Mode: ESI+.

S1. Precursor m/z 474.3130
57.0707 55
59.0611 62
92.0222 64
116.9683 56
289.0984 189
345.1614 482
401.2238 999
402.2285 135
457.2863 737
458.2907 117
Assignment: Best ion formula, uncertain: C28H45NO3P+. A better scan would help confirm this. Estimated probability 0.69. RT = 362 s.
Assigned peaks: 401.2238 C24H34O3P+ (C4H11N lost); 345.1614 C20H26O3P+ (C8H19N lost); 57.0707 C4H9+

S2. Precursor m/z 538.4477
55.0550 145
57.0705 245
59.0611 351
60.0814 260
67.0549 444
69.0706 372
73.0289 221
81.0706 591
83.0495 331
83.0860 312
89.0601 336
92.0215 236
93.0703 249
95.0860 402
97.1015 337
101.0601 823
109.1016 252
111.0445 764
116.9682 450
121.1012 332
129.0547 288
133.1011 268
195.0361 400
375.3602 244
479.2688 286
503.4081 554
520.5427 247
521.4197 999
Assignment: Low-mass fragments fit 133.1011 C10H13+, 129.0547 C6H9O3+, 121.1012 C9H13+, 111.0445 C6H7O2+, 109.1016 C8H13+, 101.0601 C5H9O2+, 97.1015 C7H13+, 95.0860 C7H11+, 93.0703 C7H9+, 89.0601 C4H9O2+, 83.0860 C6H11+, 83.0495 C5H7O+, 81.0706 C6H9+, 73.0289 C3H5O2+, 69.0706 C5H9+, 67.0549 C5H7+, 60.0814 C3H10N+, 59.0611 C2H7N2+, 57.0705 C4H9+. RT = 363 s

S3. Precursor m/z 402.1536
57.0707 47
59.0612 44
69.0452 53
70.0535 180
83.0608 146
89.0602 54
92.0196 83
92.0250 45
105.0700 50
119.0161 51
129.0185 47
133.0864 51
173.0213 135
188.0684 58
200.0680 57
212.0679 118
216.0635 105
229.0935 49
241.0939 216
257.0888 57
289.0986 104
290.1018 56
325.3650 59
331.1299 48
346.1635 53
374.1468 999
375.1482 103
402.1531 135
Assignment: Low-mass fragments fit 133.0864 C6H13O3+, 89.0602 C4H9O2+, 83.0608 C4H7N2+, 69.0452 C3H5N2+. RT = 363 s

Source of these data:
Organism: Homo sapiens
Instrument: Q-Exactive MS
Study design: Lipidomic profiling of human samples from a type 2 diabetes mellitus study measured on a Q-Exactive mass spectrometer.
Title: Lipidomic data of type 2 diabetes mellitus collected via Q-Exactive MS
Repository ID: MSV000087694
